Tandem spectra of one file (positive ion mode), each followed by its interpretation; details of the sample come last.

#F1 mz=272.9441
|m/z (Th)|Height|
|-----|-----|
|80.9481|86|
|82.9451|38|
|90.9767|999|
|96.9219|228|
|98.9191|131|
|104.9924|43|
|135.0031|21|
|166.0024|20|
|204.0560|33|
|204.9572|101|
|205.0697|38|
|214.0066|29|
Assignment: Reads as inorganic or metal-containing ion. (p = 0.80). Observed at 0.3 min.

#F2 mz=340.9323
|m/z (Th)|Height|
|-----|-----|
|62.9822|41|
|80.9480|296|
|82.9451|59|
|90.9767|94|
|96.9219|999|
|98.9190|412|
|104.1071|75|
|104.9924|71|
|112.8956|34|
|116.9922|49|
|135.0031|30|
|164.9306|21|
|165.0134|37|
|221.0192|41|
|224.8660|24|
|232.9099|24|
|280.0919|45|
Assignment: Reads as inorganic or metal-containing ion. (p = 0.80). Observed at 0.3 min.

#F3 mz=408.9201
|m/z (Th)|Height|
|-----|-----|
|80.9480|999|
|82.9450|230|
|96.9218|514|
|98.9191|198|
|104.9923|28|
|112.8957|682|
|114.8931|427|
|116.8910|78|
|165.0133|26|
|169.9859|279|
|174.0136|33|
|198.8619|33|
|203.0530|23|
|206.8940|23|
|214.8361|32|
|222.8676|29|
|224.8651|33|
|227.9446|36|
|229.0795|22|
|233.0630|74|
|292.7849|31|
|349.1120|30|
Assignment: Reads as inorganic or metal-containing ion. (p = 0.80). Observed at 0.3 min.

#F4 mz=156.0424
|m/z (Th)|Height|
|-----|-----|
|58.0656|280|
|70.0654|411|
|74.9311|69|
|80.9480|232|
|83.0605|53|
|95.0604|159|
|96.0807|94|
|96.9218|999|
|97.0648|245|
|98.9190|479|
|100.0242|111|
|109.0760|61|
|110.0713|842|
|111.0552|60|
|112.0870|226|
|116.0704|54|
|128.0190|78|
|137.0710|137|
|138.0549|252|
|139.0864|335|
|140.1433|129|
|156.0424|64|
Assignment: Neutral losses: H3PO4 to 58.0656. Ion formula probably C3H11NO4P+. This spectrum alone may not be enough to confirm it. Some main peaks are unassigned, so the spectrum may be mixed. Observed at 0.3 min.

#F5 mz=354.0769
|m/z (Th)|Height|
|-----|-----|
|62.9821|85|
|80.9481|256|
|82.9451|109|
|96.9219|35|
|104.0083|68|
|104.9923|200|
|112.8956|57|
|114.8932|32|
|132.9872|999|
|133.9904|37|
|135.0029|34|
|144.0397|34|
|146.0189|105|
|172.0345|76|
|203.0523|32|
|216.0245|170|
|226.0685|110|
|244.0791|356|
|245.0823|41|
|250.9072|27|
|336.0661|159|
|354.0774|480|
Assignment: Neutral losses: H2O to 336.0661. Formula candidates: C10H16N3O11+ (score 0.36, explains 68%). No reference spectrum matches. Observed at 0.3 min.

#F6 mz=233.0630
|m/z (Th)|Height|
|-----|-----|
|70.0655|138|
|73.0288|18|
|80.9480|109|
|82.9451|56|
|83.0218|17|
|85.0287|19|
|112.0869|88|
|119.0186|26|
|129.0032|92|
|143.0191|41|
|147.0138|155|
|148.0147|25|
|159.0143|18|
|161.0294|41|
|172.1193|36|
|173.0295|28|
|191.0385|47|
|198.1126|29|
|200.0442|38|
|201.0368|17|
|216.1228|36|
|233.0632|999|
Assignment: Neutral losses: CH4O to 201.0368. Small ions: 73.0288 C3H5O2+, 70.0655 C4H8N+. No confident formula. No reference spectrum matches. Observed at 0.3 min.

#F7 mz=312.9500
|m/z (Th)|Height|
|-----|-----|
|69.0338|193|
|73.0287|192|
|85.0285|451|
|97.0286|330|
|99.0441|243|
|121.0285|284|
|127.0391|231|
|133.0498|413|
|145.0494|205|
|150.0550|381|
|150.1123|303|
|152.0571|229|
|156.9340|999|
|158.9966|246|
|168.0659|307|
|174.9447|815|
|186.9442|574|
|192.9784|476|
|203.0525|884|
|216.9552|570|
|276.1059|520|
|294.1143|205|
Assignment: Small ions: 85.0285 C4H5O2+, 73.0287 C3H5O2+. No confident formula. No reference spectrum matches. Observed at 0.3 min.

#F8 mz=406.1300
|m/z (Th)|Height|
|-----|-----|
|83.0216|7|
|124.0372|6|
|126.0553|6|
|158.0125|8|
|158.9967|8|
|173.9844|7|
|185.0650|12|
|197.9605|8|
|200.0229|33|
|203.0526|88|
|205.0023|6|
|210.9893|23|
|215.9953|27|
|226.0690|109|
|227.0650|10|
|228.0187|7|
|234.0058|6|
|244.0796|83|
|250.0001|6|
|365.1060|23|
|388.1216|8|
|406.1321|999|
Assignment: Neutral losses: C6H12O6 to 226.0690, C8H13NO5 to 203.0526. Likely formula C14H25NO11 ([M+Na]+, ion C14H25NNaO11+). (p = 0.83). Observed at 0.3 min.
Chance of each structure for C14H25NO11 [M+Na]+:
  CC(=O)NC1C(CO)OC(O)C(O)C1OC1OC(CO)C(O)C(O)C1O (12%)
  Glycan Lacto-N-biose, CC(=O)NC1C(O)OC(CO)C(O)C1OC1OC(CO)C(O)C(O)C1O (8%)
  GlcNAcbeta1-3Galbeta, CC(=O)NC1C(OC2C(O)C(O)OC(CO)C2O)OC(CO)C(O)C1O (7%)
  beta-GalNAc-(1->4)-Gal, CC(=O)NC1C(OC2C(CO)OC(O)C(O)C2O)OC(CO)C(O)C1O (7%)
  Gal.beta.1-4GlcNAc, CC(=O)NC1C(O)OC(CO)C(OC2OC(CO)C(O)C(O)C2O)C1O (4%)
  none of these (62%)

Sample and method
Sample origin: Homo sapiens
Mass spectrometer: Q Exactive
Extract: ethanol-water (9:1)
Material: oral cavity swab
Time: day 8
Method: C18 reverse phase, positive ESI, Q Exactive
